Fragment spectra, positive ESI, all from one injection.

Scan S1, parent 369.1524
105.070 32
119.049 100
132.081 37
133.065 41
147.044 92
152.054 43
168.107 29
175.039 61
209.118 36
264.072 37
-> Low-mass fragments fit 105.070 C8H9+. Eluted at 260 s.

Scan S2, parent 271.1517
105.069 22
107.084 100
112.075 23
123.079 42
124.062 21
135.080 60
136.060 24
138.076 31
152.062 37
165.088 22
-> Low-mass fragments fit 135.080 C9H11O+, 112.075 C6H10NO+, 107.084 C8H11+, 105.069 C8H9+. Eluted at 261 s.

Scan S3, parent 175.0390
101.038 45 C8H5+ (C2H2O3 lost)
102.044 16
103.053 100 C8H7+ (C2O3 lost)
105.069 24
113.039 8
118.041 15 C8H6O+•
129.032 17
131.048 34 C9H7O+ (CO2 lost)
132.055 10
159.078 8
-> Best ion formula, uncertain: C10H7O3+. Possibly formed in the source. Estimated probability 0.76. Eluted at 262 s.

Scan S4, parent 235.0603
101.037 32 C8H5+
102.044 21
103.053 56
109.066 13
119.049 49 C8H7O+
129.033 66 C9H5O+
131.049 100 C9H7O+
147.041 20
151.033 14
175.039 24 C10H7O3+ (C2H4O2 lost)
-> C12H11O5+; most likely C12H10O5 as [M+H]+. No structure assigned. Estimated probability 0.71. Eluted at 264 s.

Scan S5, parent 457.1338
109.027 14 C6H5O2+
119.048 100 C8H7O+
123.043 13 C7H7O2+
127.038 23 C6H7O3+
129.032 7 C9H5O+
145.049 9 C6H9O4+
147.044 89 C9H7O2+
149.056 9
175.039 71 C10H7O3+
193.050 13
-> C20H25O12+; most likely C20H24O12 as [M+H]+. No structure assigned. Estimated probability 0.83. Eluted at 264 s.

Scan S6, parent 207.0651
101.038 65 C8H5+
104.025 30 C7H4O+•
105.034 31
107.049 58 C7H7O+
118.040 63 C8H6O+•
119.048 100 C8H7O+ (C3H4O3 lost)
121.028 37 C7H5O2+ (C4H6O2 lost)
134.036 62 C8H6O2+•
149.021 23
163.039 27
-> C11H11O4+; most likely C11H10O4 as [M+H]+. No structure assigned. Estimated probability 0.83. Eluted at 267 s.

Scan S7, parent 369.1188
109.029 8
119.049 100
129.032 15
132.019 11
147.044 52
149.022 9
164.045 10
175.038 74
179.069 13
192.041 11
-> Ranked ion formulas (unconfirmed): C18H17N4O5+, score 0.12. Eluted at 267 s.

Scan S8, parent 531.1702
101.069 11
119.049 44 C8H7O+
126.061 10
129.032 17 C9H5O+
132.077 13
147.040 11
149.060 13 C9H9O2+
175.038 100 C10H7O3+
207.065 78 C11H11O4+
339.090 10 C12H19O11+
-> C23H31O14+; most likely C23H30O14 as [M+H]+. No structure assigned. Estimated probability 0.78. Eluted at 268 s.

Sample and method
Species: Oldenlandia diffusa
Mass spectrometer: 6545 Q-TOF LC/MS
Preparation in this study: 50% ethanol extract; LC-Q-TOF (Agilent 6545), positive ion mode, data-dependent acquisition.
Run details: material: herbal medicine (traditional Chinese medicine) extract; extract: 50% ethanol
Title: TCM BHSSC 50% EtOH extract Positive ion data
MassIVE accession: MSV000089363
